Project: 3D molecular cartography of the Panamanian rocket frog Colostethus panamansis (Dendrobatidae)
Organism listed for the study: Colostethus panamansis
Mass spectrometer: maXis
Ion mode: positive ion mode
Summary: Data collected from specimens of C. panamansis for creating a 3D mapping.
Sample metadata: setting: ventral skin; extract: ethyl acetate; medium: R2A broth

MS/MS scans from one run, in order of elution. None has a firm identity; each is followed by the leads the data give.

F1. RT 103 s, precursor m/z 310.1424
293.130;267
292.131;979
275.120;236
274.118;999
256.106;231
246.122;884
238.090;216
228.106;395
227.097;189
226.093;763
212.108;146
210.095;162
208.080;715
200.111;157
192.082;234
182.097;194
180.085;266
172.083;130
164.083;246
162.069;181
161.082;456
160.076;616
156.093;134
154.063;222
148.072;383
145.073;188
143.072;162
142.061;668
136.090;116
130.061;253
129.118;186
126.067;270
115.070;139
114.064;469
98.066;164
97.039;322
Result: Precursor loses H2O to 292.131, C6H10O4 to 164.083.

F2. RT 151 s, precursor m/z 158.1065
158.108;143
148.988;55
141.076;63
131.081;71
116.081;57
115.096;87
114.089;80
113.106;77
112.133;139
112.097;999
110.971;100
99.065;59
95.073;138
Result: No annotation.

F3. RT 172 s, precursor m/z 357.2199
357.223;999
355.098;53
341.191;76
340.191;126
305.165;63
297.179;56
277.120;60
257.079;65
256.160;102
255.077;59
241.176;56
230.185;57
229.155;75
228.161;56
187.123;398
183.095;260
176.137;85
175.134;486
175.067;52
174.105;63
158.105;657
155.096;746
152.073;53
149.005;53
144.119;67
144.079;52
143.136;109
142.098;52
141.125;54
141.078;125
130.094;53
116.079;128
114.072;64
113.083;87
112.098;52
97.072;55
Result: Precursor loses NH3 to 340.191. Ranked ion formulas (unconfirmed): C18H33N2O3S+ (score 0.58, explains 75%). If right, neutral C18H32N2O3S, [M+H]+. Assuming C18H33N2O3S+: fragment formulas: 187.123 C12H15N2+, 183.095 C9H15N2S+, 175.134 C9H19O3+.

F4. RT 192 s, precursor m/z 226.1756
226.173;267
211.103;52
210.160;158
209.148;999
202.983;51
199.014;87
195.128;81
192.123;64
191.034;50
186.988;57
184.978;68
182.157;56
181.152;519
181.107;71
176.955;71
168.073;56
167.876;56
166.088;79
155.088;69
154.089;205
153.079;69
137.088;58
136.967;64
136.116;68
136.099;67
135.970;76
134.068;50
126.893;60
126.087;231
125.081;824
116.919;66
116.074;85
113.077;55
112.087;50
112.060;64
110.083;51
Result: Precursor loses NH3 to 209.148, CH3NO to 181.152.

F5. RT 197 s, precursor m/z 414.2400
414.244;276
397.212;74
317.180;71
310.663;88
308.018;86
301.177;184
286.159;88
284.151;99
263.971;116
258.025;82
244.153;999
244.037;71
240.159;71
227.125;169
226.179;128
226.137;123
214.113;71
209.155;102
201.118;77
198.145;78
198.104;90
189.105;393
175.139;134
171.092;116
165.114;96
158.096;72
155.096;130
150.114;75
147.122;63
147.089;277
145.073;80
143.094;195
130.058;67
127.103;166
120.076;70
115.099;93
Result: Ranked ion formulas (unconfirmed): C20H36N3O4S+ (score 0.16, explains 79%).

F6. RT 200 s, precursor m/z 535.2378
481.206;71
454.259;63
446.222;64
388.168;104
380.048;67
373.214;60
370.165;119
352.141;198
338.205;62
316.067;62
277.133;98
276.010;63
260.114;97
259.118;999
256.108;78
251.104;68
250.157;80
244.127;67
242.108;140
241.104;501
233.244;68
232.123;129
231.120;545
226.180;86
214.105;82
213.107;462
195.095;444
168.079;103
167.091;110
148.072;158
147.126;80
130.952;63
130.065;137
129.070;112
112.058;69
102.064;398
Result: Low-mass fragments fit 147.126 C5H15N4O+, 102.064 C3H8N3O+.

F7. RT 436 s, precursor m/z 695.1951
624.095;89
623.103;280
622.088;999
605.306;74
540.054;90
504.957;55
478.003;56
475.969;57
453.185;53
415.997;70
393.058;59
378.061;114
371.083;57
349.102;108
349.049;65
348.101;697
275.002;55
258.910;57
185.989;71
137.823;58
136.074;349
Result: The ion at 348.101 would be the monomer if this is a proton-bound dimer. Ranked ion formulas (unconfirmed): C30H35N2O17+ (score 0.12, explains 79%).

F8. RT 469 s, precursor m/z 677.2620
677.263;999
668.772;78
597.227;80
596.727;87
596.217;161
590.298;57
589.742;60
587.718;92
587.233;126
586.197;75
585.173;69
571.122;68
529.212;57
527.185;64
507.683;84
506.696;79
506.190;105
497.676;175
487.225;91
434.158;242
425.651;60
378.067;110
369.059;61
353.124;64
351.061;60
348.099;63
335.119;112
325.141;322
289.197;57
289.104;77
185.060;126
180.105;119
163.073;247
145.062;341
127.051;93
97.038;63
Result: Precursor loses C3H9NO2 to 586.197.

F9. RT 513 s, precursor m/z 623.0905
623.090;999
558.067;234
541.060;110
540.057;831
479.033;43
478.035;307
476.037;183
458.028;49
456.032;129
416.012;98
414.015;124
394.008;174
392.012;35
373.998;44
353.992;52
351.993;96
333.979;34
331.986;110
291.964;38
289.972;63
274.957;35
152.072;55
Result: Ranked ion formulas (unconfirmed): C18H29N2O18P2+ (score 0.15, explains 100%).

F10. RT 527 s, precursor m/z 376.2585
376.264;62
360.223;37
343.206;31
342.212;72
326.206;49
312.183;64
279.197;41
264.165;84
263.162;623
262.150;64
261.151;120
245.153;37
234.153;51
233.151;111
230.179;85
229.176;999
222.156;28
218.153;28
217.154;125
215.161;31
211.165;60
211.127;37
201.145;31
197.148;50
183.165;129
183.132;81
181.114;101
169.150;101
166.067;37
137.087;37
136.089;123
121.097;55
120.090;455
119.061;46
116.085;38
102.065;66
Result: Ranked ion formulas (unconfirmed): C21H34N3O3+ (score 0.16, explains 69%).

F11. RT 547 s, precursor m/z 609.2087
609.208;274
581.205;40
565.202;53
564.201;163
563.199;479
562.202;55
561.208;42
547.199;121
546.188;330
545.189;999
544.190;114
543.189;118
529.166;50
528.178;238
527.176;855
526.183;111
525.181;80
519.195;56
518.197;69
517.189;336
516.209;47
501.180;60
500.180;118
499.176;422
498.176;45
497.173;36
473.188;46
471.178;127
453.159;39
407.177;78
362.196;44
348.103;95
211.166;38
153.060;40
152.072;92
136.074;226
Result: Precursor loses CH2O2 to 563.199, CH2O2 + H2O to 545.189.

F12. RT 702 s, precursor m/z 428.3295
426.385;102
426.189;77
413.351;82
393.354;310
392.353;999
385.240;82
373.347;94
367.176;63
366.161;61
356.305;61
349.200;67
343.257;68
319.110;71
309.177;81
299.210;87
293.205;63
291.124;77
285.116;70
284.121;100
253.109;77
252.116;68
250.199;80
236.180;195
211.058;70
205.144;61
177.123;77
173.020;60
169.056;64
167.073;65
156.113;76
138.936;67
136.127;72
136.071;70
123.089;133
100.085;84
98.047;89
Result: Precursor loses HCl to 392.353. Low-mass fragments fit 100.085 C4H10N3+.

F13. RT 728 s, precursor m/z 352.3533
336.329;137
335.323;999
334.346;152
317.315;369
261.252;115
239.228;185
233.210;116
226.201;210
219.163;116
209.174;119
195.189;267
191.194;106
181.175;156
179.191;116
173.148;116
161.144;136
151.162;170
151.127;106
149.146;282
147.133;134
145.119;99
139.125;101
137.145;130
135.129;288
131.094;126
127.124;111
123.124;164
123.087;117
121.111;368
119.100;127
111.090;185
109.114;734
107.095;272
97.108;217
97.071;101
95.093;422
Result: Precursor loses H2O + NH3 to 317.315. Low-mass fragments fit 127.124 C7H15N2+.

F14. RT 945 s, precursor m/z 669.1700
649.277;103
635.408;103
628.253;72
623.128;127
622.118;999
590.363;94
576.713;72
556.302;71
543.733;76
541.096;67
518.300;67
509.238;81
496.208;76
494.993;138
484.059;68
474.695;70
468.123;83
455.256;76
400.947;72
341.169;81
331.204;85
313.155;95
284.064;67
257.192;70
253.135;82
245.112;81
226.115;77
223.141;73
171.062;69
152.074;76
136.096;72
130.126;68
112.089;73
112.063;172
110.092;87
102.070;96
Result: Precursor loses C2H6O to 623.128. Low-mass fragments fit 136.096 C5H14NO3+.

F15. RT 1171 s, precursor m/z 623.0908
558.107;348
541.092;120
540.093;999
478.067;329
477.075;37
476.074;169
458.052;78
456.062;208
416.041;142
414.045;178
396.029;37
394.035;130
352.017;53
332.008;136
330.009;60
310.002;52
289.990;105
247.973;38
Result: Ranked ion formulas (unconfirmed): C18H29N2O18P2+ (score 0.09, explains 100%).
